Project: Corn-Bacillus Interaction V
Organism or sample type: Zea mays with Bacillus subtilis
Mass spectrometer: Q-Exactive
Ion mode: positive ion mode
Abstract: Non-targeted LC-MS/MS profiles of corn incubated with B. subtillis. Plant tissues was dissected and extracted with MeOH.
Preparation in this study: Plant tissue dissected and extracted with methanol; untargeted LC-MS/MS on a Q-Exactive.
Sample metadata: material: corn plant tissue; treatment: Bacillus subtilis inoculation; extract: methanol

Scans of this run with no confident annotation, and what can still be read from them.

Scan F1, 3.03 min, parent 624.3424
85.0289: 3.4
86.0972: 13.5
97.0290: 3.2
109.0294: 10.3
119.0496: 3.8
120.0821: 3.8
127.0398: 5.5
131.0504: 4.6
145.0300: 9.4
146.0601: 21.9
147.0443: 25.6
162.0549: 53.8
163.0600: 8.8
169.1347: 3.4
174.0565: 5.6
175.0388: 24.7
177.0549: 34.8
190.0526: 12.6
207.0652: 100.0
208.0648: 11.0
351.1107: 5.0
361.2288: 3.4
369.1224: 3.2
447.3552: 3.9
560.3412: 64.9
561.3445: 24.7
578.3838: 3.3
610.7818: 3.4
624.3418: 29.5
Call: Low-mass fragments fit 127.0398 C6H7O3+, 109.0294 C6H5O2+, 86.0972 C5H12N+.

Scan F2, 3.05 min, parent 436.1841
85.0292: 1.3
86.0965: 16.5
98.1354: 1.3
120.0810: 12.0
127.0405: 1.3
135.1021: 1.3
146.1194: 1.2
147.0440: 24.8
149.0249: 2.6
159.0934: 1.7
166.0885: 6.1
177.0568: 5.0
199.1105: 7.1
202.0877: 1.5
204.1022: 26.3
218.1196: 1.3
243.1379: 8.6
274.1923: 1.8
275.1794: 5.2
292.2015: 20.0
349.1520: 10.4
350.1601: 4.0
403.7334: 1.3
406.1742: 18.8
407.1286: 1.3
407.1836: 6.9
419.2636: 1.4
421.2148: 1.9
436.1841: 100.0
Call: Losses from the precursor: CH2O to 406.1742. Low-mass fragments fit 120.0810 C8H10N+, 86.0965 C5H12N+, 85.0292 C4H5O2+.

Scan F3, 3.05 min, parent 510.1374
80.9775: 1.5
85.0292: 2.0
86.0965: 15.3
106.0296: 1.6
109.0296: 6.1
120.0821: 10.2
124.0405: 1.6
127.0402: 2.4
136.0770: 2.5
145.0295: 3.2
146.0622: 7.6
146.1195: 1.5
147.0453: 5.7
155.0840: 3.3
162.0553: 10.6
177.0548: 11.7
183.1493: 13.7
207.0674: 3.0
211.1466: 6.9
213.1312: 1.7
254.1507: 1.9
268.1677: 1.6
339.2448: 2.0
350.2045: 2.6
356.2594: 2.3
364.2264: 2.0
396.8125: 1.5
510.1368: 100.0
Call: Low-mass fragments fit 86.0965 C5H12N+, 85.0292 C4H5O2+.

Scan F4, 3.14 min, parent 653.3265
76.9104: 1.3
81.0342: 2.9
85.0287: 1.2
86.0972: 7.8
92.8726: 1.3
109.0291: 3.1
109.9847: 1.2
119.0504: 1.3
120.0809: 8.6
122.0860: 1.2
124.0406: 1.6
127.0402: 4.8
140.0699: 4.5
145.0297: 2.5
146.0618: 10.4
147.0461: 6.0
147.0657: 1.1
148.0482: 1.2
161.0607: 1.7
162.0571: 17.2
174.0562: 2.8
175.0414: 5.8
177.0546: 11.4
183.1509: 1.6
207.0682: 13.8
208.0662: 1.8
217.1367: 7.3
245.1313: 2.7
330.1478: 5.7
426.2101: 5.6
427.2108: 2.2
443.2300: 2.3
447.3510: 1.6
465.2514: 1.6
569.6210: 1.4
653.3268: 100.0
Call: Low-mass fragments fit 120.0809 C8H10N+, 109.0291 C6H5O2+, 86.0972 C5H12N+, 85.0287 C4H5O2+, 81.0342 C5H5O+.

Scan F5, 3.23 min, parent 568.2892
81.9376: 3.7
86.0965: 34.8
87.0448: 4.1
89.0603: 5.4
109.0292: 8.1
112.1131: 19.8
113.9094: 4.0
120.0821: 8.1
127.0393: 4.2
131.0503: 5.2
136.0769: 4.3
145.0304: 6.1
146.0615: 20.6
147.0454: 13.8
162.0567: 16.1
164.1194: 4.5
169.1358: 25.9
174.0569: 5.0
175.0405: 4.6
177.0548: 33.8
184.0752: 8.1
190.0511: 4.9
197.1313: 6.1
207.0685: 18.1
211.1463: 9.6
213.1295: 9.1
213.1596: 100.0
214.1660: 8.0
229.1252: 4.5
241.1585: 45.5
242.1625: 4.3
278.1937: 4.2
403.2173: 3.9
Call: Tentative composition C27H42N3O10+. Confidence 0.59.
Peaks: 241.1585 = C17H21O+; 213.1596 = C11H21N2O2+; 207.0685 = C14H9NO+•; 197.1313 = C15H17+; 190.0511 = C10H8NO3+; 184.0752 = C12H10NO+; 177.0548 = C10H9O3+; 131.0503 = C9H7O+; 127.0393 = C6H7O3+; 112.1131 = C7H14N+; 109.0292 = C6H5O2+; 89.0603 = C4H9O2+; 87.0448 = C4H7O2+; 86.0965 = C5H12N+

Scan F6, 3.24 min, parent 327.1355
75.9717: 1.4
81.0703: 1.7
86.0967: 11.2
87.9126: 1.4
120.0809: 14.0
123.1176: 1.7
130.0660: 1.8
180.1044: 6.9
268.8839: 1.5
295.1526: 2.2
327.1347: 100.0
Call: Low-mass fragments fit 130.0660 C9H8N+, 123.1176 C9H15+, 120.0809 C8H10N+, 86.0967 C5H12N+, 81.0703 C6H9+.

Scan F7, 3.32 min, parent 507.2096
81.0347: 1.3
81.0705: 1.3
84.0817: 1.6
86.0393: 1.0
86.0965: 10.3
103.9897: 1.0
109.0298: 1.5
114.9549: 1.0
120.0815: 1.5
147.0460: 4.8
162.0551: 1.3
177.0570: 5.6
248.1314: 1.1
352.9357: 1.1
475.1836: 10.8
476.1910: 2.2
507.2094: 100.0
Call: Losses from the precursor: CH4O to 475.1836. Low-mass fragments fit 120.0815 C8H10N+, 86.0965 C5H12N+, 84.0817 C5H10N+, 81.0705 C6H9+.

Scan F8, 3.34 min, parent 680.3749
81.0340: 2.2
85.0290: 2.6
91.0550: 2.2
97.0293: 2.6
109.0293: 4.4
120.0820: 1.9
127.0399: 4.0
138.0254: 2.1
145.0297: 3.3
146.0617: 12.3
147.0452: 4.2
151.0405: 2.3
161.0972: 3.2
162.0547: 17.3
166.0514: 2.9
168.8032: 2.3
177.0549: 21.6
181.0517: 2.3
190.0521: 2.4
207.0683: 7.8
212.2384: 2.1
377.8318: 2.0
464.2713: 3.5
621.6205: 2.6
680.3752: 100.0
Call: Low-mass fragments fit 127.0399 C6H7O3+, 109.0293 C6H5O2+, 97.0293 C5H5O2+, 91.0550 C7H7+, 85.0290 C4H5O2+, 81.0340 C5H5O+.

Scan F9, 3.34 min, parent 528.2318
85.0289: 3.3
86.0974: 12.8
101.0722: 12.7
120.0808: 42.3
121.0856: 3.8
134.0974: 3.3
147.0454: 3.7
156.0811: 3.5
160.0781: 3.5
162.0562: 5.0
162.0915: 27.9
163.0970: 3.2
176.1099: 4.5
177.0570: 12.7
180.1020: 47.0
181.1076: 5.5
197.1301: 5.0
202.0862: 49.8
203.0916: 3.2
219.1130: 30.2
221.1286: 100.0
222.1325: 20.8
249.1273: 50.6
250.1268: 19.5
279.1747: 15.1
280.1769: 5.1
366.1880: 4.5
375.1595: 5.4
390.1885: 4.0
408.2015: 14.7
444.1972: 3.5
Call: Low-mass fragments fit 120.0808 C8H10N+, 86.0974 C5H12N+.

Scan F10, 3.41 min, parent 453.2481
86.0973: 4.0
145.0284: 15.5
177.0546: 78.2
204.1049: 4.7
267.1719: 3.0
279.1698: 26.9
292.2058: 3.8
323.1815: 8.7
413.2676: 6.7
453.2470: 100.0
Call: Tentative composition C23H34N4NaO4+. Another ion of the same compound would help confirm this. Confidence 0.67.
Peaks: 453.2470 = C23H34N4NaO4+ (precursor); 292.2058 = C21H26N+ (loss of C2H8N3NaO4); 177.0546 = C10H9O3+; 145.0284 = C9H5O2+; 86.0973 = C5H12N+

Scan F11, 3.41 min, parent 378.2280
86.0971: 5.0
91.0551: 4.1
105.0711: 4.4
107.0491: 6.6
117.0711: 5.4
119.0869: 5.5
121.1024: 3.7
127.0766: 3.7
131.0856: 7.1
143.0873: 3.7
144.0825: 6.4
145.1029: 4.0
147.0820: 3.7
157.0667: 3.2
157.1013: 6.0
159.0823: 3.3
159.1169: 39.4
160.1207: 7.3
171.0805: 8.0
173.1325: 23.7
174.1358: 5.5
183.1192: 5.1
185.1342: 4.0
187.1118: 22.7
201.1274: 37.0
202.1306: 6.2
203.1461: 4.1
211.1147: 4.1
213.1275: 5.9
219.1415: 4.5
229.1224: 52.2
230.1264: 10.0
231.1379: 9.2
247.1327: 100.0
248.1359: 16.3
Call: Tentative composition C21H32NO5+. Confidence 0.78.
Peaks: 247.1327 = C15H19O3+ (loss of C6H13NO2); 231.1379 = C15H19O2+ (loss of C6H13NO3); 229.1224 = C15H17O2+ (loss of C6H15NO3); 213.1275 = C15H17O+ (loss of C6H15NO4); 201.1274 = C14H17O+ (loss of C7H15NO4); 187.1118 = C13H15O+ (loss of C8H17NO4); 173.1325 = C13H17+; 171.0805 = C12H11O+; 159.1169 = C12H15+; 157.1013 = C12H13+; 131.0856 = C10H11+; 107.0491 = C7H7O+; 91.0551 = C7H7+

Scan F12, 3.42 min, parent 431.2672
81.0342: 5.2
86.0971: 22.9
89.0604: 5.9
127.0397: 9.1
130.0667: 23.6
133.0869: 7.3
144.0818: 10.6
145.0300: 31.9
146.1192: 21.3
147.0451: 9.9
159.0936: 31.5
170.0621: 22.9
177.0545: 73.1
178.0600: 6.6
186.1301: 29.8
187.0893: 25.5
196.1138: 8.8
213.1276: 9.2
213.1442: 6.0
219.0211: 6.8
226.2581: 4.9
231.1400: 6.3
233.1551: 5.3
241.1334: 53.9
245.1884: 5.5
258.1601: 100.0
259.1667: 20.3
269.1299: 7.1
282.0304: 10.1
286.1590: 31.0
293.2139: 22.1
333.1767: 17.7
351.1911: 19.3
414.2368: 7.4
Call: Likely formula C23H34N4O4 ([M+H]+, ion C23H35N4O4+). This scan alone may not settle the call. Confidence 0.72.
Peaks: 414.2368 = C23H32N3O4+ (loss of NH3); 293.2139 = C21H27N+•; 286.1590 = C21H20N+ (loss of C2H15N3O4); 269.1299 = C16H17N2O2+ (loss of C7H18N2O2); 259.1667 = C12H23N2O4+ (loss of C11H12N2); 258.1601 = C15H20N3O+ (loss of C8H15NO3); 241.1334 = C15H17N2O+ (loss of C8H18N2O3); 233.1551 = C15H21O2+ (loss of C8H14N4O2); 213.1276 = C15H17O+; 177.0545 = C10H9O3+; 147.0451 = C9H7O2+; 144.0818 = C10H10N+; 127.0397 = C6H7O3+; 86.0971 = C5H12N+; 81.0342 = C5H5O+
Structure candidates for C23H34N4O4 [M+H]+, most likely first: COC(=O)C(CC(C)C)NC(=O)C(NC(=O)C(N)Cc1c[nH]c2ccccc12)C(C)C (in silico) 9%; CCC(C)C(NC(=O)C(NC(=O)C(N)Cc1c[nH]c2ccccc12)C(C)C)C(=O)OC (in silico) 4%; other 87%

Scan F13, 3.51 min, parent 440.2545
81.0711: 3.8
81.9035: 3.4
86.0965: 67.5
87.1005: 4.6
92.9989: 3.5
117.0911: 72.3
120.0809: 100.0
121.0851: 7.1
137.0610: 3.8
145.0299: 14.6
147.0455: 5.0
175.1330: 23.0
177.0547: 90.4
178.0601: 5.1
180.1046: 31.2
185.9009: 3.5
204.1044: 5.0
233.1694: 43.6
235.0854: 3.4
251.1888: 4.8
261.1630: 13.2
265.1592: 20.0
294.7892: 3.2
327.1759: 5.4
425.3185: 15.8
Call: Tentative composition C25H34N3O4+. Confidence 0.67.
Peaks: 327.1759 = C24H23O+ (loss of CH11N3O3); 265.1592 = C19H21O+ (loss of C6H13N3O3); 261.1630 = C20H21+ (loss of C5H13N3O4); 177.0547 = C10H9O3+; 175.1330 = C9H19O3+; 120.0809 = C8H10N+; 117.0911 = C6H13O2+; 86.0965 = C5H12N+
Structure candidates for C25H33N3O4 [M+H]+, most likely first: COC(=O)C(Cc1ccccc1)NC(=O)C(CC(C)C)NC(=O)C(N)Cc1ccccc1 16%; COC(=O)C(Cc1ccccc1)NC(=O)C(Cc1ccccc1)NC(=O)C(N)CC(C)C (in silico) 5%; CCC(C)C(N)C(=O)NC(Cc1ccccc1)C(=O)NC(Cc1ccccc1)C(=O)OC (in silico) 3%; other 76%

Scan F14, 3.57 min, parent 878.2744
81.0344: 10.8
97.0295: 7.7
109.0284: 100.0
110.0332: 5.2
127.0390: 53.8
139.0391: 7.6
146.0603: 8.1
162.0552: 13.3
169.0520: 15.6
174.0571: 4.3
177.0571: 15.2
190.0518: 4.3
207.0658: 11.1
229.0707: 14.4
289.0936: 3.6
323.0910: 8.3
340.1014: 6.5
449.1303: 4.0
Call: Low-mass fragments fit 97.0295 C5H5O2+, 81.0344 C5H5O+.

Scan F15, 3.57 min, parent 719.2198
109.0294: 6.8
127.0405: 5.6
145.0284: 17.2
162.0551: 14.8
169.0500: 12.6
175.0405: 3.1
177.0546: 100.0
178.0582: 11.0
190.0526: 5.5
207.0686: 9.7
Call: Tentative composition C34H39O17+. Confidence 0.70.
Peaks: 177.0546 = C10H9O3+; 169.0500 = C8H9O4+; 145.0284 = C9H5O2+; 109.0294 = C6H5O2+

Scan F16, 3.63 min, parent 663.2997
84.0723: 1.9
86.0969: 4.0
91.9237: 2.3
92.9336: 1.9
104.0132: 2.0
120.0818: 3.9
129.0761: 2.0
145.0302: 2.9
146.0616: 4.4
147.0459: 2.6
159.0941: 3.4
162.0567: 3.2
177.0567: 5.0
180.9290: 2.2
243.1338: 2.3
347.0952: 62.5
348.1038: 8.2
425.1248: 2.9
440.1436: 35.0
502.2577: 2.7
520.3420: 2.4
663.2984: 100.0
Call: Likely formula C32H48O13 ([M+Na]+, ion C32H48NaO13+). Another ion of the same compound would help confirm this. Confidence 0.73.
Peaks: 663.2984 = C32H48NaO13+ (precursor); 425.1248 = C14H26NaO13+
